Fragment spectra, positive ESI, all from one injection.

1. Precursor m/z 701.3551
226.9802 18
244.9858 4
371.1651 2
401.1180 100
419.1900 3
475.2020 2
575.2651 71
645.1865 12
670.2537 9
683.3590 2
Best ion formula, uncertain: C35H59O10P2+. A better scan would help confirm this. Much of the strong signal is not assigned to this ion. Eluted at 9.0 min.

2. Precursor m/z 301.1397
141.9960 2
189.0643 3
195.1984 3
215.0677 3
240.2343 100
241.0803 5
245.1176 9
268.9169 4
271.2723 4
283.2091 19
Composition C16H22NaO4+; not identified further. This ion alone may not settle the call. Eluted at 10.1 min.

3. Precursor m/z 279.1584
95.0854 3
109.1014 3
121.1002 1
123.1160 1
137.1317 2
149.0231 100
[M+H]+ of C16H22O4; a weak lead is Dibutyl phthalate, CCCCOC(=O)c1ccccc1C(=O)OCCCC or something close to it. Class: Benzene and substituted derivatives. Confidence 0.52. Eluted at 9.4 min.
Possible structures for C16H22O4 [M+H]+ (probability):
  Dibutyl phthalate, CCCCOC(=O)c1ccccc1C(=O)OCCCC, p=52%
  Diisobutyl phthalate, CC(C)COC(=O)c1ccccc1C(=O)OCC(C)C, p=7%
  MEHP, CCCCC(CC)COC(=O)c1ccccc1C(=O)O, p=5%
  none of these, p=36%
Assigned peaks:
  149.0231: C8H5O3+

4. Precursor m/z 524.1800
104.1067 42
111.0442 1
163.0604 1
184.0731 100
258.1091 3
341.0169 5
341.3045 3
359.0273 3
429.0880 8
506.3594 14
Small ions: 104.1067 C5H14NO+. Ranked ion formulas (unconfirmed): C30H26N3O6+, score 0.30. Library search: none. Eluted at 10.0 min.

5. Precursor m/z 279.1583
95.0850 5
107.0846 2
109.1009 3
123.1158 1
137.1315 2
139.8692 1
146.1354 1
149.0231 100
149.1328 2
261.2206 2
[M+H]+ of C16H22O4; a weak lead is Dibutyl phthalate, CCCCOC(=O)c1ccccc1C(=O)OCCCC or something close to it. Class: Benzene and substituted derivatives. Confidence 0.52. Eluted at 9.0 min.
Possible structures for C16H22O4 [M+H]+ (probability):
  Dibutyl phthalate, CCCCOC(=O)c1ccccc1C(=O)OCCCC, p=52%
  Diisobutyl phthalate, CC(C)COC(=O)c1ccccc1C(=O)OCC(C)C, p=7%
  MEHP, CCCCC(CC)COC(=O)c1ccccc1C(=O)O, p=5%
  none of these, p=36%
Assigned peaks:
  95.0850: C7H11+
  149.0231: C8H5O3+

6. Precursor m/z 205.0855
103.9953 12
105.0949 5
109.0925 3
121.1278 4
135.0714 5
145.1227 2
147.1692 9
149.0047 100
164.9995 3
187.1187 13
Best ion formula, uncertain: C12H13O3+. A better scan would help confirm this. Much of the strong signal is not assigned to this ion. Eluted at 10.3 min.

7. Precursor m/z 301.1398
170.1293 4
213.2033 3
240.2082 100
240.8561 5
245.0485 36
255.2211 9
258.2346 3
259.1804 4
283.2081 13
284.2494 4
Composition C16H22NaO4+; not identified further. This ion alone may not settle the call. Eluted at 8.7 min.

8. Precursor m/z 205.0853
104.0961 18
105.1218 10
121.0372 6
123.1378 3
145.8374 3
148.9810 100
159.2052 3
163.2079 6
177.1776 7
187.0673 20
Best ion formula, uncertain: C12H13O3+. A better scan would help confirm this. Much of the strong signal is not assigned to this ion. Eluted at 9.2 min.

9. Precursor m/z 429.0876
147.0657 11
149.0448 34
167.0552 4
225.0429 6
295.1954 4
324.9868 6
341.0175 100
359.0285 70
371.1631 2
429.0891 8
Likely siloxane background ion. Confidence 0.95. Eluted at 9.5 min.

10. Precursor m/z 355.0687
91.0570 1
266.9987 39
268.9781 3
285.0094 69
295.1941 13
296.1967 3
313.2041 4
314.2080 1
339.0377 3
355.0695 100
Likely siloxane background ion. Confidence 0.95. Eluted at 8.6 min.

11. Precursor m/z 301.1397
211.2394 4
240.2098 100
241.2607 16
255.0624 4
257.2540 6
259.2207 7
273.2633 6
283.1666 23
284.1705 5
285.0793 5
Best ion formula, uncertain: C16H22NaO4+. A better scan would help confirm this. Eluted at 9.5 min.

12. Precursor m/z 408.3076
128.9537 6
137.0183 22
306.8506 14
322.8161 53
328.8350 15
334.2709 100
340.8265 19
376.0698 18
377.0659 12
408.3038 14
Best ion formula, uncertain: C22H43NNaO4+. This ion alone may not settle the call. Eluted at 9.9 min.

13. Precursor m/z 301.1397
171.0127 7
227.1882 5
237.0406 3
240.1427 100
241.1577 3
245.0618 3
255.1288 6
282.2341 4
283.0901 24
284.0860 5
Composition C16H22NaO4+; not identified further. This ion alone may not settle the call. Eluted at 8.8 min.

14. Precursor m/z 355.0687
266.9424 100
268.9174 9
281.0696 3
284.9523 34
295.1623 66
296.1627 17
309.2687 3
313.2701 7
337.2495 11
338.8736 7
Likely inorganic or metal-containing ion. A better scan would help confirm this. Confidence 0.78. Eluted at 8.6 min.

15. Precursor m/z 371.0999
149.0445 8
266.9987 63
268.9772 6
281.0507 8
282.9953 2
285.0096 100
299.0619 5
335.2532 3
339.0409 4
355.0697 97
Likely siloxane background ion. A better scan would help confirm this. Confidence 0.93. Eluted at 8.8 min.

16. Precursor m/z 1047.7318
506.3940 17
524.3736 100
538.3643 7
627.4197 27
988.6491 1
Best ion formula, uncertain: C52H109N2O14P2+. This ion alone may not settle the call. Much of the strong signal is not assigned to this ion. Eluted at 9.1 min.

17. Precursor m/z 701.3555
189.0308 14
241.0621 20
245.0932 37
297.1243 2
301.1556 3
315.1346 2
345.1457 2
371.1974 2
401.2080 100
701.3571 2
Best ion formula, uncertain: C35H59O10P2+. Confidence 0.75. Eluted at 8.7 min.
Assigned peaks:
  189.0308: C7H10O4P+
  241.0621: C11H14O4P+
  245.0932: C11H18O4P+
  401.2080: C20H34O6P+
  701.3571: C35H59O10P2+ (precursor)

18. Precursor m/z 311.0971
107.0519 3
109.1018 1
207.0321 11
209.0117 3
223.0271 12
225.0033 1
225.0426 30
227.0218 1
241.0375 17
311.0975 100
Likely siloxane background ion. Confidence 0.95. Eluted at 10.1 min.

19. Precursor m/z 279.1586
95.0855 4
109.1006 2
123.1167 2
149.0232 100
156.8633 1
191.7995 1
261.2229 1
[M+H]+ of C16H22O4; a weak lead is Dibutyl phthalate, CCCCOC(=O)c1ccccc1C(=O)OCCCC or something close to it. Class: Benzene and substituted derivatives. Confidence 0.52. Eluted at 10.2 min.
Possible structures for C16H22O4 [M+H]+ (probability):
  Dibutyl phthalate, CCCCOC(=O)c1ccccc1C(=O)OCCCC, p=52%
  Diisobutyl phthalate, CC(C)COC(=O)c1ccccc1C(=O)OCC(C)C, p=7%
  MEHP, CCCCC(CC)COC(=O)c1ccccc1C(=O)O, p=5%
  none of these, p=36%
Assigned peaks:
  149.0232: C8H5O3+

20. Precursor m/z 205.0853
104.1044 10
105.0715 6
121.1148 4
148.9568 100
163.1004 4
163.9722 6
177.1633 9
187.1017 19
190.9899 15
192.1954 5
Best ion formula, uncertain: C12H13O3+. A better scan would help confirm this. Much of the strong signal is not assigned to this ion. Eluted at 10.1 min.

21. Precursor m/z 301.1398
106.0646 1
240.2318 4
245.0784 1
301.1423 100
Composition C16H22NaO4+; not identified further. This ion alone may not settle the call. Eluted at 8.6 min.

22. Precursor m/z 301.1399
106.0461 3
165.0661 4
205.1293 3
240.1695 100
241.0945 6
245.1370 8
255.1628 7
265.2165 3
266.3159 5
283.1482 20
Composition C16H22NaO4+; not identified further. This ion alone may not settle the call. Eluted at 9.7 min.

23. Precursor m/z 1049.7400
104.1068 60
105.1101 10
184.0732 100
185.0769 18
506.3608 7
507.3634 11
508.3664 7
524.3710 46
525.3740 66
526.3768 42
Composition C52H109N2O14P2+; not identified further. The selected precursor is its M+2 isotope peak. Confidence 0.92. Eluted at 9.1 min.

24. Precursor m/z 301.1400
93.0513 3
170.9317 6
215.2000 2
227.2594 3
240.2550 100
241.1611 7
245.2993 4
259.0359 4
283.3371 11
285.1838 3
Best ion formula, uncertain: C16H22NaO4+. A better scan would help confirm this. Eluted at 9.3 min.

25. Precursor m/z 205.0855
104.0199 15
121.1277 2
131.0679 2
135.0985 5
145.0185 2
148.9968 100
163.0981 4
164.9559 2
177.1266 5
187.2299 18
Best ion formula, uncertain: C12H13O3+. A better scan would help confirm this. Much of the strong signal is not assigned to this ion. Eluted at 9.7 min.

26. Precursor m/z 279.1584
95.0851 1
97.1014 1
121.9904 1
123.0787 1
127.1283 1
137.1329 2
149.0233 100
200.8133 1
[M+H]+ of C16H22O4; a weak lead is Dibutyl phthalate, CCCCOC(=O)c1ccccc1C(=O)OCCCC or something close to it. Class: Benzene and substituted derivatives. Confidence 0.52. Eluted at 9.5 min.
Possible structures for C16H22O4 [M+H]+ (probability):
  Dibutyl phthalate, CCCCOC(=O)c1ccccc1C(=O)OCCCC, p=52%
  Diisobutyl phthalate, CC(C)COC(=O)c1ccccc1C(=O)OCC(C)C, p=7%
  MEHP, CCCCC(CC)COC(=O)c1ccccc1C(=O)O, p=5%
  none of these, p=36%
Assigned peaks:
  149.0233: C8H5O3+

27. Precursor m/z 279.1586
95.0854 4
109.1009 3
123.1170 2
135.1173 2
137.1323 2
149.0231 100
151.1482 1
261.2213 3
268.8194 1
[M+H]+ of C16H22O4; a weak lead is Dibutyl phthalate, CCCCOC(=O)c1ccccc1C(=O)OCCCC or something close to it. Class: Benzene and substituted derivatives. Confidence 0.52. Eluted at 8.9 min.
Possible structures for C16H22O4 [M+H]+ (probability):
  Dibutyl phthalate, CCCCOC(=O)c1ccccc1C(=O)OCCCC, p=52%
  Diisobutyl phthalate, CC(C)COC(=O)c1ccccc1C(=O)OCC(C)C, p=7%
  MEHP, CCCCC(CC)COC(=O)c1ccccc1C(=O)O, p=5%
  none of these, p=36%
Assigned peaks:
  95.0854: C7H11+
  149.0231: C8H5O3+

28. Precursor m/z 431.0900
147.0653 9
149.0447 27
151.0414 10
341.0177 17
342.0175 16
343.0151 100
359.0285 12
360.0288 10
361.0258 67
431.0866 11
Likely inorganic or metal-containing ion. A better scan would help confirm this. Confidence 0.78. Eluted at 9.4 min.

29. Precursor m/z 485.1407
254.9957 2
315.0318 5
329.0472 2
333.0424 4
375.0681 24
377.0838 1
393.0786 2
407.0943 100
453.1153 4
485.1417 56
Mass differences fit C6H6 to 407.0943. Ranked ion formulas (unconfirmed): C21H29N2O7S2+, score 0.08. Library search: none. Eluted at 9.0 min.

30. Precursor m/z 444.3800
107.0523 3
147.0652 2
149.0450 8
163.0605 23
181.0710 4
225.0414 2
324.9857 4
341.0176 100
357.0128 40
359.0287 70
Likely siloxane background ion. Confidence 0.95. Eluted at 10.2 min.

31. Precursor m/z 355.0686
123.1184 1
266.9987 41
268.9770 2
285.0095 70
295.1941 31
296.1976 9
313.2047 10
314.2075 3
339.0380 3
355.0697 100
Likely siloxane background ion. Confidence 0.95. Eluted at 8.8 min.

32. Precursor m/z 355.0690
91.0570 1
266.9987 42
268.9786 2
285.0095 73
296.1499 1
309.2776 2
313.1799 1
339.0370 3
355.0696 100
Likely siloxane background ion. Confidence 0.95. Eluted at 9.5 min.

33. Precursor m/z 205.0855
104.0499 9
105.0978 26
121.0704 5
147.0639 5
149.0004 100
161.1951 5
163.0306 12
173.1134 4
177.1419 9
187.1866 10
Best ion formula, uncertain: C12H13O3+. A better scan would help confirm this. Much of the strong signal is not assigned to this ion. Eluted at 9.9 min.

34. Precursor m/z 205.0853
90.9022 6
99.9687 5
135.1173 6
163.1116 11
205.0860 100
Best ion formula, uncertain: C12H13O3+. Eluted at 9.2 min.

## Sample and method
Sample origin: Homo sapiens
Acquired on: LTQ Velos ETD
Study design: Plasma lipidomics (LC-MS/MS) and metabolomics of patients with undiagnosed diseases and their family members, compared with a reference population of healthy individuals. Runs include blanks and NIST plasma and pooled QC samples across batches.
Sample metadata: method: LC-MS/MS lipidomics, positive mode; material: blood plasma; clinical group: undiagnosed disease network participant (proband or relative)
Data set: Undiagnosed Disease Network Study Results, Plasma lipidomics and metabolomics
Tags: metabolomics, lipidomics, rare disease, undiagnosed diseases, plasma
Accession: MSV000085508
